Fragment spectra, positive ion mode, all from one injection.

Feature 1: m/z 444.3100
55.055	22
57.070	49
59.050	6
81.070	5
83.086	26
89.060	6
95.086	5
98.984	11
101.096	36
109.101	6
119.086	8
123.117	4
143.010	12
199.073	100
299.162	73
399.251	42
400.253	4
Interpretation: C20H47NO7P+; most likely C20H43O7P as [M+NH4]+. No structure assigned. Observed at 272 s.
Peak assignments: 399.251 C18H40O7P+ (loss of C2H7N); 299.162 C12H28O6P+; 199.073 C6H16O5P+; 143.010 C2H8O5P+; 123.117 C9H15+; 119.086 C9H11+; 109.101 C8H13+; 101.096 C6H13O+; 98.984 H4O4P+; 95.086 C7H11+; 89.060 C4H9O2+; 83.086 C6H11+; 81.070 C6H9+; 59.050 C3H7O+; 57.070 C4H9+; 55.055 C4H7+

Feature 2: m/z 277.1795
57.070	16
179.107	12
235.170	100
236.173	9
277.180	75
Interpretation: [M+H]+ of C17H24O3; a weak lead is (2,6-ditert-butyl-4-formylphenyl) acetate, CC(=O)Oc1c(C(C)(C)C)cc(C=O)cc1C(C)(C)C or something close to it. Observed at 271 s.
Peak assignments: 277.180 precursor; 235.170 C15H23O2+ (loss of C2H2O); 179.107 C11H15O2+ (loss of C6H10O); 57.070 C4H9+
Possible structures for C17H24O3 [M+H]+ (probability): (2,6-ditert-butyl-4-formylphenyl) acetate, CC(=O)Oc1c(C(C)(C)C)cc(C=O)cc1C(C)(C)C (0.27); (2,4-ditert-butyl-6-formylphenyl) acetate, CC(=O)Oc1c(C=O)cc(C(C)(C)C)cc1C(C)(C)C (0.05); (3,6-ditert-butyl-2-formylphenyl) acetate, CC(=O)Oc1c(C(C)(C)C)ccc(C(C)(C)C)c1C=O (0.03); CC(=O)OC=C1C=C(C(C)(C)C)C(=O)C(C(C)(C)C)=C1 (0.03); other (0.62)

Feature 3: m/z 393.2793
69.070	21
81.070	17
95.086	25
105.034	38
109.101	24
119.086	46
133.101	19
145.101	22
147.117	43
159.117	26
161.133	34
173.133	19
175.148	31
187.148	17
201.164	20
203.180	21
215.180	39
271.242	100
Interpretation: Ion formula probably C27H37O2+. Observed at 269 s.
Peak assignments: 271.242 C20H31+; 215.180 C16H23+; 203.180 C15H23+; 201.164 C15H21+; 187.148 C14H19+; 175.148 C13H19+; 173.133 C13H17+; 161.133 C12H17+; 159.117 C12H15+; 147.117 C11H15+; 145.101 C11H13+; 133.101 C10H13+; 119.086 C9H11+; 109.101 C8H13+; 105.034 C7H5O+; 95.086 C7H11+; 81.070 C6H9+; 69.070 C5H9+

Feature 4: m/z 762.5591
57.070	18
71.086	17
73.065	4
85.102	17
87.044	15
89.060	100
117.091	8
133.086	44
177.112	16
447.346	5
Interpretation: C37H80NO14+; most likely C37H76O14 as [M+NH4]+. No structure assigned. Class: Organooxygen compounds. Observed at 275 s.
Peak assignments: 177.112 C8H17O4+; 133.086 C6H13O3+; 117.091 C6H13O2+; 89.060 C4H9O2+; 87.044 C4H7O2+; 85.102 C6H13+; 73.065 C4H9O+; 71.086 C5H11+; 57.070 C4H9+
Possible structures for C37H76O14 [M+NH4]+ (probability): CCCCCCCCCCCOCCOCCOCCOCCOCCOCCOCCOCCOCCOCCOCCOCCOCCO (0.48); other (0.52)

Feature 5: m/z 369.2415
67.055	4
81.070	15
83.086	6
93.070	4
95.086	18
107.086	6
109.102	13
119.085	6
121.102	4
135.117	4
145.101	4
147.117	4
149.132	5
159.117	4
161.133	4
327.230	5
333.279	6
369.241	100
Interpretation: Ion formula probably C24H33O3+. A better scan would help confirm this. Observed at 265 s.
Peak assignments: 369.241 precursor; 161.133 C12H17+; 159.117 C12H15+; 149.132 C11H17+; 147.117 C11H15+; 145.101 C11H13+; 135.117 C10H15+; 121.102 C9H13+; 119.085 C9H11+; 109.102 C8H13+; 107.086 C8H11+; 95.086 C7H11+; 93.070 C7H9+; 83.086 C6H11+; 81.070 C6H9+; 67.055 C5H7+

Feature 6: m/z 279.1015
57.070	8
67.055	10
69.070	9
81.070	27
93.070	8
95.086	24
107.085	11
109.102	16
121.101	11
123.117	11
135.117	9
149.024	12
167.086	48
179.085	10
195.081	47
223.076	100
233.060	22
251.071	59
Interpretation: C18H15O3+; most likely C18H14O3 as [M+H]+. No structure assigned. Observed at 261 s.
Peak assignments: 251.071 C16H11O3+ (loss of C2H4); 233.060 C16H9O2+ (loss of C2H6O); 223.076 C15H11O2+ (loss of C3H4O); 195.081 C14H11O+ (loss of C4H4O2); 179.085 C14H11+; 167.086 C13H11+; 149.024 C8H5O3+; 93.070 C7H9+; 81.070 C6H9+; 67.055 C5H7+
Possible structures for C18H14O3 [M+H]+ (probability): 2-ethoxy-3-phenylnaphthalene-1,4-dione, CCOC1=C(c2ccccc2)C(=O)c2ccccc2C1=O (0.35); 2-ethoxy-6-phenylnaphthalene-1,4-dione, CCOC1=CC(=O)c2cc(-c3ccccc3)ccc2C1=O (0.05); other (0.60)

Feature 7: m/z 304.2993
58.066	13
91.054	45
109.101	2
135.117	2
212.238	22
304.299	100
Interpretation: [M]+ of C21H38N; a weak lead is Benzododecinium, CCCCCCCCCCCC[N+](C)(C)Cc1ccccc1 or something close to it. Observed at 272 s.
Peak assignments: 304.299 precursor; 212.238 C14H30N+ (loss of C7H8); 135.117 C10H15+; 109.101 C8H13+; 91.054 C7H7+; 58.066 C3H8N+
Possible structures for C21H38N [M]+ (probability): Benzododecinium, CCCCCCCCCCCC[N+](C)(C)Cc1ccccc1 (0.68); other (0.32)

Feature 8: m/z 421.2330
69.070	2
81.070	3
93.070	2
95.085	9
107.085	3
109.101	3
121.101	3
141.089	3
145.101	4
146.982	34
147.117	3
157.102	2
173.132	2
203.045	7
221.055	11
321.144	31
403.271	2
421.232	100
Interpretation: Likely Tri(butoxyethyl)phosphate, CCCCOCCOP(=O)(OCCOCCCC)OCCOCCCC (C18H39O7P, [M+Na]+). Class: Organic phosphoric acids and derivatives. Observed at 273 s.
Peak assignments: 421.232 precursor; 321.144 C12H27NaO6P+; 221.055 C6H15NaO5P+; 203.045 C6H13NaO4P+; 173.132 C13H17+; 157.102 C12H13+; 147.117 C11H15+; 146.982 C2H5NaO4P+; 145.101 C11H13+; 141.089 C6H14NaO2+; 121.101 C9H13+; 109.101 C8H13+; 107.085 C8H11+; 95.085 C7H11+; 93.070 C7H9+; 81.070 C6H9+; 69.070 C5H9+
Possible structures for C18H39O7P [M+Na]+ (probability): Tri(butoxyethyl)phosphate, CCCCOCCOP(=O)(OCCOCCCC)OCCOCCCC (0.78); tris[2-(2-methylpropoxy)ethyl] phosphate, CC(C)COCCOP(=O)(OCCOCC(C)C)OCCOCC(C)C (0.05); other (0.17)

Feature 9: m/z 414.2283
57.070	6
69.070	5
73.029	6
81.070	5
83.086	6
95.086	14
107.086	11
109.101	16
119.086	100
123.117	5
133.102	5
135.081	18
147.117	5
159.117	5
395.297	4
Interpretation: Ion formula probably C24H32NO5+. Observed at 274 s.
Peak assignments: 159.117 C12H15+; 147.117 C11H15+; 135.081 C9H11O+; 133.102 C10H13+; 123.117 C9H15+; 119.086 C9H11+; 109.101 C8H13+; 107.086 C8H11+; 95.086 C7H11+; 83.086 C6H11+; 81.070 C6H9+; 73.029 C3H5O2+; 69.070 C5H9+; 57.070 C4H9+

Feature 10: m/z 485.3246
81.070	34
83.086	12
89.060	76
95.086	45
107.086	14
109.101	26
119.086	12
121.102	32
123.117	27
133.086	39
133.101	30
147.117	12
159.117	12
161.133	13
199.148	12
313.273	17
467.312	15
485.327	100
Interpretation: Ion formula probably C30H45O5+. Observed at 261 s.
Peak assignments: 485.327 precursor; 313.273 C19H37O3+; 199.148 C15H19+; 161.133 C12H17+; 159.117 C12H15+; 147.117 C11H15+; 133.101 C10H13+; 123.117 C9H15+; 121.102 C9H13+; 119.086 C9H11+; 109.101 C8H13+; 107.086 C8H11+; 95.086 C7H11+; 83.086 C6H11+; 81.070 C6H9+

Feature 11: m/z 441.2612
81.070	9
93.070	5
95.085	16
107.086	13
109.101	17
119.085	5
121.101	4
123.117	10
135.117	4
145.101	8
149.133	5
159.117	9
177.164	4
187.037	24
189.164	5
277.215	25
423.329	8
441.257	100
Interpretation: Low-mass fragments fit 159.117 C12H15+, 149.133 C11H17+, 145.101 C11H13+, 135.117 C10H15+, 123.117 C9H15+, 121.101 C9H13+, 119.085 C9H11+, 109.101 C8H13+, 107.086 C8H11+, 95.085 C7H11+, 93.070 C7H9+, 81.070 C6H9+. Observed at 260 s.

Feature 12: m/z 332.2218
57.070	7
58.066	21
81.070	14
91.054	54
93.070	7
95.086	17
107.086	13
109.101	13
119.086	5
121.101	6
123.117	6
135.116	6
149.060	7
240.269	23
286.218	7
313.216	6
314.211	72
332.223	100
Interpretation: Ion formula probably C20H30NO3+. Observed at 272 s.
Peak assignments: 332.223 precursor; 314.211 C20H28NO2+ (loss of H2O); 286.218 C19H28NO+ (loss of CH2O2); 149.060 C9H9O2+; 135.116 C10H15+; 123.117 C9H15+; 121.101 C9H13+; 119.086 C9H11+; 109.101 C8H13+; 107.086 C8H11+; 95.086 C7H11+; 93.070 C7H9+; 91.054 C7H7+; 81.070 C6H9+; 58.066 C3H8N+; 57.070 C4H9+

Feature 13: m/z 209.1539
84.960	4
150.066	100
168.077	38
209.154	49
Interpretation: Ion formula probably C13H21O2+. A better scan would help confirm this. Observed at 263 s.

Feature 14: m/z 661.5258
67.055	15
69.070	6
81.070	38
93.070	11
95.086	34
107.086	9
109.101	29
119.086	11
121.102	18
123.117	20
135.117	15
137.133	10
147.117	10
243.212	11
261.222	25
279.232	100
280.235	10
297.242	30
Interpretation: Ranked ion formulas (unconfirmed): C37H73O9+ 0.79; C36H74N2O6P+ 0.08. If right, neutral C37H72O9, [M+H]+. If C37H73O9+: main product ions: 297.242 C18H33O3+, 279.232 C18H31O2+, 261.222 C18H29O+, 243.212 C18H27+, 147.117 C11H15+, 137.133 C10H17+, 135.117 C10H15+, 123.117 C9H15+, 121.102 C9H13+, 119.086 C9H11+, 109.101 C8H13+, 107.086 C8H11+, 95.086 C7H11+, 93.070 C7H9+, 81.070 C6H9+, 69.070 C5H9+, 67.055 C5H7+. Observed at 262 s.

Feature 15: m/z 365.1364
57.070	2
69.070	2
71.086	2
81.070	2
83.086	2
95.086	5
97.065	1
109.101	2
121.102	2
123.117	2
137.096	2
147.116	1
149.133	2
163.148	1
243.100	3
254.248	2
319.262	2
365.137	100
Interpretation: Ion formula probably C20H22NaO5+. Observed at 274 s.
Peak assignments: 365.137 precursor; 243.100 C13H16NaO3+; 163.148 C12H19+; 149.133 C11H17+; 147.116 C11H15+; 137.096 C9H13O+; 123.117 C9H15+; 121.102 C9H13+; 109.101 C8H13+; 97.065 C6H9O+; 95.086 C7H11+; 83.086 C6H11+; 81.070 C6H9+; 71.086 C5H11+; 69.070 C5H9+; 57.070 C4H9+
Possible structures for C20H22O5 [M+Na]+ (probability): Phaseollidin, CC(C)(O)CCc1c(O)ccc2c1OC1c3ccc(O)cc3OCC21 (0.13); Lespeflorin C1, CC(C)=CCc1cc(C(=O)C(O)Cc2ccc(O)cc2)c(O)cc1O (0.04); other (0.83)

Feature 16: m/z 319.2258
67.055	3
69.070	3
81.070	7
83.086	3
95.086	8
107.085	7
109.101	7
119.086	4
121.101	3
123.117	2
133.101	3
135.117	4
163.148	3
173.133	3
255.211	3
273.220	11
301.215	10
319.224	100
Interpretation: Precursor loses H2O to 301.215, CH2O2 to 273.220, CH2O2 + H2O to 255.211. Low-mass fragments fit 173.133 C13H17+, 163.148 C12H19+, 135.117 C10H15+, 133.101 C10H13+, 123.117 C9H15+, 121.101 C9H13+, 119.086 C9H11+, 109.101 C8H13+, 107.085 C8H11+, 95.086 C7H11+, 83.086 C6H11+, 81.070 C6H9+, 69.070 C5H9+, 67.055 C5H7+. Observed at 259 s.

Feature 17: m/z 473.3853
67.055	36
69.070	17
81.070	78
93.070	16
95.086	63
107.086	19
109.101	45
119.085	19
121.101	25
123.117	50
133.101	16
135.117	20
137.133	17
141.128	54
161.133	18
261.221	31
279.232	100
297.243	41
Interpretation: Low-mass fragments fit 161.133 C12H17+, 137.133 C10H17+, 135.117 C10H15+, 133.101 C10H13+, 123.117 C9H15+, 121.101 C9H13+, 119.085 C9H11+, 109.101 C8H13+, 107.086 C8H11+, 95.086 C7H11+, 93.070 C7H9+, 81.070 C6H9+, 69.070 C5H9+, 67.055 C5H7+. Ranked ion formulas (unconfirmed): C28H49N4O2+ 0.22. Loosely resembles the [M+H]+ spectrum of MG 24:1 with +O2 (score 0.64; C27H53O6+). Observed at 264 s.

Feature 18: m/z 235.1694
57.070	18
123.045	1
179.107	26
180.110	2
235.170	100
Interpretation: Likely 3,5-Ditert-butyl-4-hydroxybenzaldehyde, CC(C)(C)c1cc(C=O)cc(C(C)(C)C)c1O (C15H22O2, [M+H]+). Observed at 262 s.
Peak assignments: 235.170 precursor; 179.107 C11H15O2+ (loss of C4H8); 123.045 C7H7O2+; 57.070 C4H9+
Possible structures for C15H22O2 [M+H]+ (probability): 3,5-Ditert-butyl-4-hydroxybenzaldehyde, CC(C)(C)c1cc(C=O)cc(C(C)(C)C)c1O (0.88); 3,5-Di-tert-butylsalicylaldehyde, CC(C)(C)c1cc(C=O)c(O)c(C(C)(C)C)c1 (0.06); other (0.06)

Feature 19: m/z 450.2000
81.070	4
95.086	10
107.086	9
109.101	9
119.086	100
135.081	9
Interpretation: Low-mass fragments fit 119.086 C9H11+, 109.101 C8H13+, 107.086 C8H11+, 95.086 C7H11+. Observed at 273 s.

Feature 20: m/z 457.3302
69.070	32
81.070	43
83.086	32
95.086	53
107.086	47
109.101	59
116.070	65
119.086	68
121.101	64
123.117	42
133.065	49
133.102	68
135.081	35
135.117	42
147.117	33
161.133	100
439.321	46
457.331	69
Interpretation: Precursor loses H2O to 439.321. Low-mass fragments fit 161.133 C12H17+, 147.117 C11H15+, 135.117 C10H15+, 133.102 C10H13+, 123.117 C9H15+, 121.101 C9H13+, 119.086 C9H11+, 116.070 C5H10NO2+, 109.101 C8H13+, 107.086 C8H11+, 95.086 C7H11+, 83.086 C6H11+, 81.070 C6H9+, 69.070 C5H9+. Observed at 260 s.

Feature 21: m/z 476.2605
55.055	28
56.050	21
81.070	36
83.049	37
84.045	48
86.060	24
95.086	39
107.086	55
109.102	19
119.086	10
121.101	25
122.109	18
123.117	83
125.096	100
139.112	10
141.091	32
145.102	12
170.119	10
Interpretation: Low-mass fragments fit 170.119 C9H16NO2+, 145.102 C11H13+, 141.091 C8H13O2+, 125.096 C8H13O+, 123.117 C9H15+, 121.101 C9H13+, 119.086 C9H11+, 109.102 C8H13+, 107.086 C8H11+, 95.086 C7H11+, 86.060 C4H8NO+, 84.045 C4H6NO+, 83.049 C5H7O+, 81.070 C6H9+, 56.050 C3H6N+, 55.055 C4H7+. Ranked ion formulas (unconfirmed): C24H39NNaO7+ 0.09. Observed at 259 s.

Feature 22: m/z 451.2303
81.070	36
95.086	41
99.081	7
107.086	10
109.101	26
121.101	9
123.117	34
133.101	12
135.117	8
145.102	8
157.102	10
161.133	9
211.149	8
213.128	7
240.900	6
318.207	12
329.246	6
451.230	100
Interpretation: Tentatively CC1(C)COC(=O)CCCCC(=O)OCC(C)(C)COC(=O)CCCCC(=O)OC1 (C22H36O8, [M+Na]+). Another ion of the same compound would help confirm this. Observed at 262 s.
Peak assignments: 451.230 precursor; 329.246 C20H34NaO2+; 213.128 C15H17O+; 211.149 C16H19+; 161.133 C12H17+; 157.102 C12H13+; 145.102 C11H13+; 135.117 C10H15+; 133.101 C10H13+; 123.117 C9H15+; 121.101 C9H13+; 109.101 C8H13+; 107.086 C8H11+; 99.081 C6H11O+; 95.086 C7H11+; 81.070 C6H9+

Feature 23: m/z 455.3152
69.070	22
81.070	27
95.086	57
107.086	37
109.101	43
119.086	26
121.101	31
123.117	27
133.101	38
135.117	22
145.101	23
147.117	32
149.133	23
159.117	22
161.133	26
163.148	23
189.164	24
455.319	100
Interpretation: Ranked ion formulas (unconfirmed): C29H43O4+ 0.84. If C29H43O4+: fragments: 189.164 C14H21+, 163.148 C12H19+, 161.133 C12H17+, 159.117 C12H15+, 149.133 C11H17+, 147.117 C11H15+, 145.101 C11H13+, 135.117 C10H15+, 133.101 C10H13+, 123.117 C9H15+, 121.101 C9H13+, 119.086 C9H11+, 109.101 C8H13+, 107.086 C8H11+, 95.086 C7H11+, 81.070 C6H9+, 69.070 C5H9+. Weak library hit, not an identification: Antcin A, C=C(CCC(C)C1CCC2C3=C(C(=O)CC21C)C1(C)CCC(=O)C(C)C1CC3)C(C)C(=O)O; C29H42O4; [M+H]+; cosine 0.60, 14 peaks. Observed at 266 s.

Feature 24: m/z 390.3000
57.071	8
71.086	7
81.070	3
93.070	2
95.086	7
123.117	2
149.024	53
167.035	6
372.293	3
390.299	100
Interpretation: Ion formula probably C22H41NNaO3+. Observed at 261 s.

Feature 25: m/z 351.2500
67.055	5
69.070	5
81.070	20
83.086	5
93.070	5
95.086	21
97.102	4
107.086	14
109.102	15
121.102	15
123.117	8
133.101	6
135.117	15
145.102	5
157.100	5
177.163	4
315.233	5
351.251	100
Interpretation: Ion formula probably C21H35O4+. Observed at 270 s.
Peak assignments: 351.251 precursor; 315.233 C21H31O2+ (loss of 2 H2O); 157.100 C12H13+; 145.102 C11H13+; 135.117 C10H15+; 133.101 C10H13+; 123.117 C9H15+; 121.102 C9H13+; 109.102 C8H13+; 107.086 C8H11+; 97.102 C7H13+; 95.086 C7H11+; 93.070 C7H9+; 83.086 C6H11+; 81.070 C6H9+; 69.070 C5H9+; 67.055 C5H7+

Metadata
Source given for the study: environmental samples
Acquired on: Q Exactive
Preparation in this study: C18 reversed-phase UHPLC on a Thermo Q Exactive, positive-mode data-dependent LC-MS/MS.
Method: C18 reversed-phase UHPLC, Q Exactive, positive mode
Dataset: EMP 500 Metabolomics
Repository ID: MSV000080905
